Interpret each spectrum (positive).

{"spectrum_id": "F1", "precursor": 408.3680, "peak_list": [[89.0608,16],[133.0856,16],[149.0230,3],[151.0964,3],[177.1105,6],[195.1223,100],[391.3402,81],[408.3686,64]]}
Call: Tentatively 2-[2-[2-(2-tetradecoxyethoxy)ethoxy]ethoxy]ethanol, CCCCCCCCCCCCCCOCCOCCOCCOCCO or a related isomer (C22H46O5, [M+NH4]+). RT 2.7 min.
Chance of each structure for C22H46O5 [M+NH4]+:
2-[2-[2-(2-tetradecoxyethoxy)ethoxy]ethoxy]ethanol, CCCCCCCCCCCCCCOCCOCCOCCOCCO 0.51
other 0.49
Peaks:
408.3686 precursor
391.3402 C22H47O5+
195.1223 C8H19O5+

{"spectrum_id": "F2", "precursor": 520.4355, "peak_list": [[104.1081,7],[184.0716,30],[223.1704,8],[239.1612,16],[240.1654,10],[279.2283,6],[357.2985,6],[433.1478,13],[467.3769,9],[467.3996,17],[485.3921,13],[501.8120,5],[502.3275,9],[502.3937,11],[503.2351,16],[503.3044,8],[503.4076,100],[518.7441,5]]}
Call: Mass differences fit NH3 to 503.4076. Ranked ion formulas (unconfirmed): C32H58NO4+ (score 0.64, explains 40%). Assuming C32H58NO4+: assigned ions: 503.4076 C32H55O4+, 357.2985 C21H41O4+, 223.1704 C14H23O2+. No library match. RT 2.7 min.

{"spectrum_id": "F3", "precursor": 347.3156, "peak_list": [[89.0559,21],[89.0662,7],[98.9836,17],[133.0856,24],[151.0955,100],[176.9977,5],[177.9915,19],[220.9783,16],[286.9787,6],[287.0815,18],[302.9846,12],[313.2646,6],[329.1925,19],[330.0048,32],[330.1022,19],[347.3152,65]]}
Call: Composition C20H43O4+; not identified further. Another ion of the same compound would help confirm this. RT 2.7 min.

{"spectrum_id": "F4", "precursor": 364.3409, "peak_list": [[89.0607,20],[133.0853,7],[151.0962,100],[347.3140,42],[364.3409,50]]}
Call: Likely 2-[2-(2-tetradecoxyethoxy)ethoxy]ethanol, CCCCCCCCCCCCCCOCCOCCOCCO or a close isomer (C20H42O4, [M+NH4]+). Class: Organooxygen compounds. RT 2.7 min.
Chance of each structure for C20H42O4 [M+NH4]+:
2-[2-(2-tetradecoxyethoxy)ethoxy]ethanol, CCCCCCCCCCCCCCOCCOCCOCCO 0.72
other 0.28
Peaks:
364.3409 precursor
347.3140 C20H43O4+
151.0962 C6H15O4+

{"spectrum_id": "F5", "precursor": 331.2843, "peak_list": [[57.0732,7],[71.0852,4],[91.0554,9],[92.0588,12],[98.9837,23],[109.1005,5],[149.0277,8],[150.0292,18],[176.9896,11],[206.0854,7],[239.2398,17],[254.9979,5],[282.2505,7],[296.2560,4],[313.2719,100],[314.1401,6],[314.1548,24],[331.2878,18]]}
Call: A weak lead: MG 16:0, C19H38O4, [M+H]+. RT 2.8 min.

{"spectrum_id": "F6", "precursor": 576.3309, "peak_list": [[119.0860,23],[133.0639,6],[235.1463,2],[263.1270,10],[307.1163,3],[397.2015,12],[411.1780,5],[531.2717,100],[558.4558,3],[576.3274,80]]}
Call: Mass differences fit C2H7N to 531.2717. Small ions: 119.0860 C9H11+. Ranked ion formulas (unconfirmed): C35H46NO6+ (score 0.22, explains 95%). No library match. RT 2.8 min.

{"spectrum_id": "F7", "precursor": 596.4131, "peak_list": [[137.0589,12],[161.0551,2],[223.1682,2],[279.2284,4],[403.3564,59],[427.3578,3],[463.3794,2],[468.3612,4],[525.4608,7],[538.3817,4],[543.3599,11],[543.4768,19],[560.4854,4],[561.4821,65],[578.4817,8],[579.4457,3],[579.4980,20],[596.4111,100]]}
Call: Best ion formula, uncertain: C33H58NO8+. RT 2.8 min.

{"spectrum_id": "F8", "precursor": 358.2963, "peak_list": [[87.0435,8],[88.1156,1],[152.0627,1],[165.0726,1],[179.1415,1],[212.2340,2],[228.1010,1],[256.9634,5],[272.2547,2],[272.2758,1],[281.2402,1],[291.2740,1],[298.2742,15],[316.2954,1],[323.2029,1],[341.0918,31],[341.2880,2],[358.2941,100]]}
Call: Best ion formula, uncertain: C20H40NO4+. RT 2.9 min.

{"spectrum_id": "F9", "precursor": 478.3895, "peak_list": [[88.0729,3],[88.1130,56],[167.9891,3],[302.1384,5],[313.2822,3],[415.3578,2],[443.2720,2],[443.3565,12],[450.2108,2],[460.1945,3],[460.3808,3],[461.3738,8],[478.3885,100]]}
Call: Composition C29H52NO4+; not identified further. A better scan would help confirm this. RT 2.9 min.
Peaks:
478.3885 precursor
460.3808 C29H50NO3+
88.1130 C5H14N+

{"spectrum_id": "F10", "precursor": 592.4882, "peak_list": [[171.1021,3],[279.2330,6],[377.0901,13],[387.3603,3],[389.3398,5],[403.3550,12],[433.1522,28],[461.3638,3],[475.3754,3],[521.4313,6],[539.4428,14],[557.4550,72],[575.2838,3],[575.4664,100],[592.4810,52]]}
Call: Ranked ion formulas (unconfirmed): C36H66NO5+ (score 0.28, explains 71%). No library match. RT 2.9 min.

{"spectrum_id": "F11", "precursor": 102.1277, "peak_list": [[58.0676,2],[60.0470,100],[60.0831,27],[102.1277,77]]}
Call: Best ion formula, uncertain: C6H16N+. RT 2.9 min.

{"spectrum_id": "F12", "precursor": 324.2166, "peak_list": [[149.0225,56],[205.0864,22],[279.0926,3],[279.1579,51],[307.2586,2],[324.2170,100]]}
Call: Best ion formula, uncertain: C18H30NO4+. The call may need more than this one scan. RT 2.9 min.
Chance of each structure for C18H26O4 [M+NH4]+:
Dipentyl phthalate, CCCCCOC(=O)c1ccccc1C(=O)OCCCCC 0.28
other 0.72
Peaks:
324.2170 precursor
279.1579 C16H23O4+
149.0225 C8H5O3+

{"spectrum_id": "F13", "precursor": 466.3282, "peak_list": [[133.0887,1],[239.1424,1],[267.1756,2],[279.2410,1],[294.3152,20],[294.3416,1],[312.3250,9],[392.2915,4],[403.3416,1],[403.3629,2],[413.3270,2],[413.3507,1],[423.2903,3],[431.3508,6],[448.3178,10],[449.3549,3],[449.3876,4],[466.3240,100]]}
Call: Mass differences fit H2O to 448.3178. Ranked ion formulas (unconfirmed): C30H44NO3+ (score 0.77, explains 59%). If right, neutral C30H43NO3, [M+H]+. Assuming C30H44NO3+: assigned ions: 448.3178 C30H42NO2+, 423.2903 C28H39O3+, 392.2915 C27H38NO+, 267.1756 C19H23O+, 239.1424 C17H19O+. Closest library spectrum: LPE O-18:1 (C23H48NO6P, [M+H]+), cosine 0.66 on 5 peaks; too weak to name it. RT 3.0 min.

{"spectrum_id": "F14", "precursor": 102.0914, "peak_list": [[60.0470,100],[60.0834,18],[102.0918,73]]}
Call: Best ion formula, uncertain: C5H12NO+. RT 3.1 min.

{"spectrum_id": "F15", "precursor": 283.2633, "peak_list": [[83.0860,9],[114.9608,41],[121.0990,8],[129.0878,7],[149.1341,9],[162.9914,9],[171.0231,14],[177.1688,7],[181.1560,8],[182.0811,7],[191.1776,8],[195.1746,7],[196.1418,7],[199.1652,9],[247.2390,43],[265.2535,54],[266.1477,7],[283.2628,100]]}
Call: Composition C18H35O2+; not identified further. RT 3.1 min.

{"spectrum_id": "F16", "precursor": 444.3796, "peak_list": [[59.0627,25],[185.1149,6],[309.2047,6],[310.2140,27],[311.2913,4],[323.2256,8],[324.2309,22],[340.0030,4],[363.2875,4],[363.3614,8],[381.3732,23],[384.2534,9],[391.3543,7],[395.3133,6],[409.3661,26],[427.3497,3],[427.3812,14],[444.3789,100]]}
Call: No formula scored well. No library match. RT 3.1 min.

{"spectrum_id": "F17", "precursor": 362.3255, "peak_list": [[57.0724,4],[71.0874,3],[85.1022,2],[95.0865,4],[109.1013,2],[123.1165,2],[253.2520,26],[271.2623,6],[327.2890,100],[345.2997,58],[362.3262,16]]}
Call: Likely the lipid MG 17:0 (C20H40O4, [M+NH4]+). RT 3.2 min.
Peaks:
362.3262 precursor
345.2997 C20H41O4+
327.2890 C20H39O3+
271.2623 C17H35O2+
253.2520 C17H33O+

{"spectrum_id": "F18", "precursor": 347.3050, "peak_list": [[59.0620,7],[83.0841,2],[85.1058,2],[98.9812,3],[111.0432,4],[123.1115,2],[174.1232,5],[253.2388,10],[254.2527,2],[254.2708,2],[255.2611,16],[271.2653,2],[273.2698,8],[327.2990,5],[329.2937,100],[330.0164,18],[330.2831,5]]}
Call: Best ion formula, uncertain: C22H39N2O+. RT 3.2 min.
Peaks:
329.2937 C22H37N2+

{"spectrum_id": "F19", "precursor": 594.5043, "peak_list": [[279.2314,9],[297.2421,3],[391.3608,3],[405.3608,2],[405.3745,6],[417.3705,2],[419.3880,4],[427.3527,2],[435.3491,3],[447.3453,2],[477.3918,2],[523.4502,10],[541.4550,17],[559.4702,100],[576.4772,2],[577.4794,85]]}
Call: Ion C36H68NO5+, likely [M+NH4]+ of C36H64O5; structure open. RT 3.4 min.
Peaks:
577.4794 C36H65O5+
559.4702 C36H63O4+
523.4502 C36H59O2+
405.3745 C27H49O2+
279.2314 C18H31O2+

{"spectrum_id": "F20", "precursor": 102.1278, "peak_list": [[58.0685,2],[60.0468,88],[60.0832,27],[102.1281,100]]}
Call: Best ion formula, uncertain: C6H16N+. RT 3.4 min.

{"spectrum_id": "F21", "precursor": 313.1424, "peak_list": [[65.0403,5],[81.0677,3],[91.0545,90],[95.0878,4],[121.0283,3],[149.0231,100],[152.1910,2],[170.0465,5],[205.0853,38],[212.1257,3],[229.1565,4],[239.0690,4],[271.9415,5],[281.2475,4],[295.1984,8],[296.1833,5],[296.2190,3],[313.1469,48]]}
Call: Likely Benzyl butyl phthalate, CCCCOC(=O)c1ccccc1C(=O)OCc1ccccc1 or a close isomer (C19H20O4, [M+H]+). Class: Benzene and substituted derivatives. RT 3.4 min.
Chance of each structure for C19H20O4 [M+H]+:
Benzyl butyl phthalate, CCCCOC(=O)c1ccccc1C(=O)OCc1ccccc1 0.44
other 0.56
Peaks:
239.0690 C15H11O3+
205.0853 C12H13O3+
149.0231 C8H5O3+
91.0545 C7H7+

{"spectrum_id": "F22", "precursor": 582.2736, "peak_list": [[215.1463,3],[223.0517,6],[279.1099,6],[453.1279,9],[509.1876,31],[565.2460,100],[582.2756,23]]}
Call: Best ion formula, uncertain: C29H46NO7P2+. RT 3.5 min.
Peaks:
582.2756 precursor
565.2460 C29H43O7P2+
509.1876 C25H35O7P2+
223.0517 C11H12O3P+

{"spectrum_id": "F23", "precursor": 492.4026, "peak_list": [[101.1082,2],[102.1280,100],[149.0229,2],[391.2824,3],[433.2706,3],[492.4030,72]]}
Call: Best ion formula, uncertain: C30H54NO4+. RT 3.6 min.

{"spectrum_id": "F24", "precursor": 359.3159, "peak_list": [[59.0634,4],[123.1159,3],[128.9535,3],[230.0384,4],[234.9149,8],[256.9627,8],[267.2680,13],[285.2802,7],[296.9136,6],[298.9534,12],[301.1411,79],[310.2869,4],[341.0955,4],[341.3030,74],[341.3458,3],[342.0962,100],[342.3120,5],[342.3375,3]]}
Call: Composition C21H43O4+; not identified further. RT 3.6 min.

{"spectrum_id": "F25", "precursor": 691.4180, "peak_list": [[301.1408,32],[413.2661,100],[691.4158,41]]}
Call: Best ion formula, uncertain: C40H60NaO8+. A better scan would help confirm this. RT 3.7 min.
Peaks:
691.4158 precursor
301.1408 C16H22NaO4+

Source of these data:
Sample origin: Homo sapiens
Clinical group: fatty liver disease (NAFLD)
Treatment: subcutaneous leptin
Time: 12 months
Material: serum
Method: positive mode QTOF
Project: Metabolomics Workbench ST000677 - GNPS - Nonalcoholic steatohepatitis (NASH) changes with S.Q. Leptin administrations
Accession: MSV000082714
